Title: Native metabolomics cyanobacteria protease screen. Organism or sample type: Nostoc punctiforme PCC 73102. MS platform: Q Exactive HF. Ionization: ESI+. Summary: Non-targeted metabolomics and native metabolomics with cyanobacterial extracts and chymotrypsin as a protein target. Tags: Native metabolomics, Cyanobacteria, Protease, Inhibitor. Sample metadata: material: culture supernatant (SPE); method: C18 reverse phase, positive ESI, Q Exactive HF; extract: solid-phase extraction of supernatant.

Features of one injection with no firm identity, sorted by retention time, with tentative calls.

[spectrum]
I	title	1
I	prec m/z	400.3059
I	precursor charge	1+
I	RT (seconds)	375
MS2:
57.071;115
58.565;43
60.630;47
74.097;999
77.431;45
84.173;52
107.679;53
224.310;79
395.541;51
Ion formula probably C22H42NO5+. Confidence 0.75.
Peak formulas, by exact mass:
74.097 = C4H12N+
57.071 = C4H9+

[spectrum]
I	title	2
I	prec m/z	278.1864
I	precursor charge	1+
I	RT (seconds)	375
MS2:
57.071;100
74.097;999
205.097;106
Ion C15H24N3O2+, likely [M+H]+ of C15H23N3O2; structure open. Class: Benzene and substituted derivatives. Confidence 0.78.
Peak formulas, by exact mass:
205.097 = C11H13N2O2+
74.097 = C4H12N+
57.071 = C4H9+

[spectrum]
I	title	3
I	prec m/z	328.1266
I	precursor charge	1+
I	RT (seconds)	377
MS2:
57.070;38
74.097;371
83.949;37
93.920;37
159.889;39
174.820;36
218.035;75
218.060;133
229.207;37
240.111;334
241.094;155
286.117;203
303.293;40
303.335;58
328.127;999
Ion C15H19N3NaO4+, likely [M+Na]+ of C15H19N3O4; structure open. Class: Carboxylic acids and derivatives. This ion alone may not settle the call. Confidence 0.89.
Peak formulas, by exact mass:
328.127 = C15H19N3NaO4+ (precursor)
286.117 = C13H17N3NaO3+
240.111 = C12H15N3NaO+
74.097 = C4H12N+
57.070 = C4H9+

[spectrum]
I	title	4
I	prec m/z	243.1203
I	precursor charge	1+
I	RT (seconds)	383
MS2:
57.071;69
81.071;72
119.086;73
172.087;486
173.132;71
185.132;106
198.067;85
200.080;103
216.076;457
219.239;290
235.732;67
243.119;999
Fragments with one fitting formula: 119.086 C9H11+. No formula scored well. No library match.

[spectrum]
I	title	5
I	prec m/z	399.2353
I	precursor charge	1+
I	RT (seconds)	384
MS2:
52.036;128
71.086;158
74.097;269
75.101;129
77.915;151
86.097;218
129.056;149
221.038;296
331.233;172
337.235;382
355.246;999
Precursor loses CO2 to 355.246. Fragments with one fitting formula: 86.097 C5H12N+, 74.097 C4H12N+, 71.086 C5H11+. No formula scored well. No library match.

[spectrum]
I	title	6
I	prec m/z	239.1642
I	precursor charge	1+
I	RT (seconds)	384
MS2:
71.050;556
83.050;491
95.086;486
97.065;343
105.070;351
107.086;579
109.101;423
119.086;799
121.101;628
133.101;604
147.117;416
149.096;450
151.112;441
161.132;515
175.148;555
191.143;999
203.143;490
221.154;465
Ion C14H23O3+, likely [M+H]+ of C14H22O3; structure open. Confidence 0.75.
Peak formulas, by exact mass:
221.154 = C14H21O2+
203.143 = C14H19O+
191.143 = C13H19O+
175.148 = C13H19+
161.132 = C12H17+
151.112 = C10H15O+
149.096 = C10H13O+
147.117 = C11H15+
133.101 = C10H13+
121.101 = C9H13+
119.086 = C9H11+
109.101 = C8H13+
107.086 = C8H11+
105.070 = C8H9+
97.065 = C6H9O+
95.086 = C7H11+
83.050 = C5H7O+
71.050 = C4H7O+

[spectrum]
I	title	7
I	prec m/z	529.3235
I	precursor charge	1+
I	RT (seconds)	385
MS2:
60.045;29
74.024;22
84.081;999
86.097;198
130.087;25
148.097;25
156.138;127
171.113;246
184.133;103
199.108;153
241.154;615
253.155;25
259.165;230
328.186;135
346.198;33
Fragments with one fitting formula: 86.097 C5H12N+, 84.081 C5H10N+. No formula scored well. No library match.

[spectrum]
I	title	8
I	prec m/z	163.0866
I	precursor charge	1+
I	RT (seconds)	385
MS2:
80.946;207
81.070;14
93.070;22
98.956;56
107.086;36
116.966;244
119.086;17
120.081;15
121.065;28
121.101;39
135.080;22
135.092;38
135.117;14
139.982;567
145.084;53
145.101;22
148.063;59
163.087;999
Ion formula probably C9H11N2O+. Some main peaks are unassigned, so the spectrum may be mixed.

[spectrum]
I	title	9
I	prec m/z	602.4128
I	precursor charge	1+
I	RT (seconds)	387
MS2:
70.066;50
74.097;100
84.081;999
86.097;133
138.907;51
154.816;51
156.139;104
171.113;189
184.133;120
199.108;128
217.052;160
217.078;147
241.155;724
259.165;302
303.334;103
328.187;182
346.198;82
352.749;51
Fragments with one fitting formula: 171.113 C8H15N2O2+, 156.139 C9H18NO+, 86.097 C5H12N+, 84.081 C5H10N+, 70.066 C4H8N+. Candidate ion formulas, none certain: C29H56N5O8+ (score 0.14, explains 74%). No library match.

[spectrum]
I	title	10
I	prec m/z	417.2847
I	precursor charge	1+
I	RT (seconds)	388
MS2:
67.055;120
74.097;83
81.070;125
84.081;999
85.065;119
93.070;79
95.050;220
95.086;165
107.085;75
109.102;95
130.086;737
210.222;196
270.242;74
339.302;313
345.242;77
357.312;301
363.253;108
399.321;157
Fragments with one fitting formula: 130.086 C6H12NO2+, 109.102 C8H13+, 107.085 C8H11+, 95.086 C7H11+, 95.050 C6H7O+, 93.070 C7H9+, 85.065 C5H9O+, 84.081 C5H10N+, 81.070 C6H9+, 74.097 C4H12N+, 67.055 C5H7+. No formula scored well. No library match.

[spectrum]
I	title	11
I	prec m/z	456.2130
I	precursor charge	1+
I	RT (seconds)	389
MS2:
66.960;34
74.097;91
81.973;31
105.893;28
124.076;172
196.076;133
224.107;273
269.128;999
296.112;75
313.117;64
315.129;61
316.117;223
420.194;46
Fragments with one fitting formula: 124.076 C7H10NO+, 74.097 C4H12N+. No formula scored well. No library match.

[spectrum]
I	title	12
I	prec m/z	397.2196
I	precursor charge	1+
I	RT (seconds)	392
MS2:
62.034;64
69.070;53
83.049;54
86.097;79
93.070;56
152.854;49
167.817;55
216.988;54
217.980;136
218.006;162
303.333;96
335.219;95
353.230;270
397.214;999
Precursor loses CO2 to 353.230. Fragments with one fitting formula: 93.070 C7H9+, 86.097 C5H12N+, 83.049 C5H7O+, 69.070 C5H9+. No formula scored well. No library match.

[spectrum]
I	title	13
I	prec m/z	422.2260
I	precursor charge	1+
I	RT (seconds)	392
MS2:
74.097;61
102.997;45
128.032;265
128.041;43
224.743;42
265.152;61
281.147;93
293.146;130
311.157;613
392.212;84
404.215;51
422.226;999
Ion formula probably C19H33N3NaO6+. This ion alone may not settle the call.

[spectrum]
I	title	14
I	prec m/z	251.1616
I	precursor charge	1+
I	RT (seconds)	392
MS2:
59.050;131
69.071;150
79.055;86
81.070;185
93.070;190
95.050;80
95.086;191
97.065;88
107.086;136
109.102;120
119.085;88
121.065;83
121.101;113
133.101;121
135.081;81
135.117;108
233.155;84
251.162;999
Fragments with one fitting formula: 109.102 C8H13+, 97.065 C6H9O+, 95.086 C7H11+, 81.070 C6H9+, 69.071 C5H9+. Candidate ion formulas, none certain: C13H24NaO3+ (score 0.08, explains 69%). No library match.

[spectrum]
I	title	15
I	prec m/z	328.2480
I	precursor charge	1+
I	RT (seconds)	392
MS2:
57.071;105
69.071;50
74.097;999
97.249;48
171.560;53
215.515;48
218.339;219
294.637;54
Ion formula probably C18H34NO4+. Confidence 0.89.
Peak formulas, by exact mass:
74.097 = C4H12N+
69.071 = C5H9+
57.071 = C4H9+

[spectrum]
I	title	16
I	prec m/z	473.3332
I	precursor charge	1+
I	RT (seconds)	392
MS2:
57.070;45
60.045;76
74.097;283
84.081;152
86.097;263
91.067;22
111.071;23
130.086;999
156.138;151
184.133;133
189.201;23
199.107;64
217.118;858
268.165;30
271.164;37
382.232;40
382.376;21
Fragments with one fitting formula: 156.138 C9H18NO+, 130.086 C6H12NO2+, 86.097 C5H12N+, 74.097 C4H12N+. Candidate ion formulas, none certain: C23H45N4O6+ (score 0.29, explains 65%). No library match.

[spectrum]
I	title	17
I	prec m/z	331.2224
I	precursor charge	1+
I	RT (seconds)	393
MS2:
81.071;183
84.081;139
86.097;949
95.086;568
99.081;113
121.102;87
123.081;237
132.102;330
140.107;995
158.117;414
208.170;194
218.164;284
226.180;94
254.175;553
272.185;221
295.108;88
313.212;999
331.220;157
Precursor loses H2O to 313.212. Candidate ion formulas, none certain: C16H31N2O5+ (score 0.86, explains 58%). Top candidate: [M+H]+ of C16H30N2O5. Under C16H31N2O5+: fragment formulas: 313.212 C16H29N2O4+, 272.185 C14H26NO4+, 254.175 C14H24NO3+, 226.180 C13H24NO2+, 208.170 C13H22NO+, 158.117 C8H16NO2+, 140.107 C8H14NO+, 132.102 C6H14NO2+, 123.081 C8H11O+, 121.102 C9H13+, 99.081 C6H11O+, 95.086 C7H11+, 86.097 C5H12N+, 84.081 C5H10N+, 81.071 C6H9+. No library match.

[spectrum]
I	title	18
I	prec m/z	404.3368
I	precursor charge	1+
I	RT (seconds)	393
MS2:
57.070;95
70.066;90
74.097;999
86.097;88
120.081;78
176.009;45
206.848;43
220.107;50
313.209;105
Ion formula probably C22H46NO5+. Confidence 0.64.
Peak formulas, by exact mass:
120.081 = C8H10N+
86.097 = C5H12N+
74.097 = C4H12N+
70.066 = C4H8N+
57.070 = C4H9+

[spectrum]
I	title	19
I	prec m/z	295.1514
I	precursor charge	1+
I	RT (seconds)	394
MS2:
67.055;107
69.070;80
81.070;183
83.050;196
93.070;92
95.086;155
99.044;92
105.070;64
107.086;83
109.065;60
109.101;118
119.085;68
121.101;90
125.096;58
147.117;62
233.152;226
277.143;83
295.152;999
Ion formula probably C14H24NaO5+. The call may need more than this one scan. Confidence 0.62.
Structure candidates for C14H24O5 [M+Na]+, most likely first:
0.17 CC(=O)OC1CC(C(C)(C)O)C(OC(C)=O)CC1C
0.03 CC(=O)OCC(C)C1OCC(OC(C)=O)C(C)C1C
0.03 CCC1(C(C)C)OC(OC(C)=O)C(OC(C)=O)C1C
0.77 not listed
Peak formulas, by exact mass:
295.152 = C14H24NaO5+ (precursor)
233.152 = C13H22NaO2+
147.117 = C11H15+
125.096 = C8H13O+
121.101 = C9H13+
119.085 = C9H11+
109.101 = C8H13+
109.065 = C7H9O+
107.086 = C8H11+
105.070 = C8H9+
99.044 = C5H7O2+
95.086 = C7H11+
93.070 = C7H9+
83.050 = C5H7O+
81.070 = C6H9+
69.070 = C5H9+
67.055 = C5H7+

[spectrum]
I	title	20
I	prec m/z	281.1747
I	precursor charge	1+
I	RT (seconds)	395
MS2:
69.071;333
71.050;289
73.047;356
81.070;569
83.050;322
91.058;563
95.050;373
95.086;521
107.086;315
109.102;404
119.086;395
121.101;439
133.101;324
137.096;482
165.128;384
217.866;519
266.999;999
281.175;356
Ion C16H25O4+, likely [M+H]+ of C16H24O4; structure open. Confidence 1.00.
Structure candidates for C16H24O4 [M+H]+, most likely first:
0.46 CC1CCCC=CC2CC(O)CC2C(O)C=CC(=O)O1
0.54 not listed
Peak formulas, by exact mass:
281.175 = C16H25O4+ (precursor)
165.128 = C11H17O+
137.096 = C9H13O+
133.101 = C10H13+
121.101 = C9H13+
119.086 = C9H11+
109.102 = C8H13+
107.086 = C8H11+
95.086 = C7H11+
95.050 = C6H7O+
83.050 = C5H7O+
81.070 = C6H9+
71.050 = C4H7O+
69.071 = C5H9+

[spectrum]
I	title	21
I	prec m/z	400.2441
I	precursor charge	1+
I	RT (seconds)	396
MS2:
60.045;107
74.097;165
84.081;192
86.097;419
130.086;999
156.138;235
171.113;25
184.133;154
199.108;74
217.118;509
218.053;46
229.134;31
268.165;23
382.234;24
Ion C19H34N3O6+, likely [M+H]+ of C19H33N3O6; structure open. Confidence 0.87.
Peak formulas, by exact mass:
217.118 = C9H17N2O4+
199.108 = C9H15N2O3+
184.133 = C10H18NO2+
156.138 = C9H18NO+
130.086 = C6H12NO2+
86.097 = C5H12N+
84.081 = C5H10N+
74.097 = C4H12N+
60.045 = C2H6NO+

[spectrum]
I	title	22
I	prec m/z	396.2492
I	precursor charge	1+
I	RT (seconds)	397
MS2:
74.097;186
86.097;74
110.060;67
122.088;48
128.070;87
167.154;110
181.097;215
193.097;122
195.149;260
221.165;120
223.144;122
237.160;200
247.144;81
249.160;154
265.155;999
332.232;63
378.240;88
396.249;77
Ion formula probably C20H34N3O5+. Class: Carboxylic acids and derivatives. Confidence 0.77.
Peak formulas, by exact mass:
396.249 = C20H34N3O5+ (precursor)
378.240 = C20H32N3O4+
265.155 = C14H21N2O3+
249.160 = C14H21N2O2+
247.144 = C14H19N2O2+
237.160 = C13H21N2O2+
223.144 = C12H19N2O2+
221.165 = C13H21N2O+
195.149 = C11H19N2O+
193.097 = C10H13N2O2+
181.097 = C9H13N2O2+
167.154 = C10H19N2+
128.070 = C6H10NO2+
110.060 = C6H8NO+
86.097 = C5H12N+
74.097 = C4H12N+

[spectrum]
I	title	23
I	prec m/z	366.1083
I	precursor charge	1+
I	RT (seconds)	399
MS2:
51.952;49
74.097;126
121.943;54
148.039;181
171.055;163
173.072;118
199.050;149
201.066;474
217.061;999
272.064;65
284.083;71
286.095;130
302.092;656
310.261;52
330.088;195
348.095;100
Precursor loses 2 H2O to 330.088. Fragments with one fitting formula: 74.097 C4H12N+. No formula scored well. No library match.

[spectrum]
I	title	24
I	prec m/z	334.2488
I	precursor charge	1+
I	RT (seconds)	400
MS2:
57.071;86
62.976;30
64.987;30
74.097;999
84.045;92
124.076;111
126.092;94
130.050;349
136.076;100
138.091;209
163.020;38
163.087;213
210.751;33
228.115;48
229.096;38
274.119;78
Fragments with one fitting formula: 163.087 C9H11N2O+, 138.091 C8H12NO+, 136.076 C8H10NO+, 130.050 C5H8NO3+, 126.092 C7H12NO+, 124.076 C7H10NO+, 74.097 C4H12N+. No formula scored well. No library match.

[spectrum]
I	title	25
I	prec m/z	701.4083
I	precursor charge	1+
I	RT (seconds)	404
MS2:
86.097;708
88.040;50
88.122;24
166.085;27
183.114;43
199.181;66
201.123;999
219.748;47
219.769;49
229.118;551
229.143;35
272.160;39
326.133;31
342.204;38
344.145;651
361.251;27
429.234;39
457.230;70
Ion C32H57N6O11+, likely [M+H]+ of C32H56N6O11; structure open. Confidence 0.72.
Structure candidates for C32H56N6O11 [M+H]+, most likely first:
0.15 CC(C)CC(N)C(=O)NC(CC(=O)O)C(=O)NC(CC(C)C)C(=O)NC(CC(C)C)C(=O)NC(CC(=O)O)C(=O)NC(CC(C)C)C(=O)O
0.05 CCC(C)C(NC(=O)C(CC(C)C)NC(=O)C(CC(C)C)NC(=O)C(CC(=O)O)NC(=O)C(NC(=O)C(N)CCC(=O)O)C(C)C)C(=O)O
0.80 not listed
Peak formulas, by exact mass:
457.230 = C20H33N4O8+
229.118 = C10H17N2O4+
201.123 = C9H17N2O3+
199.181 = C11H23N2O+
183.114 = C9H15N2O2+
88.040 = C3H6NO2+
86.097 = C5H12N+
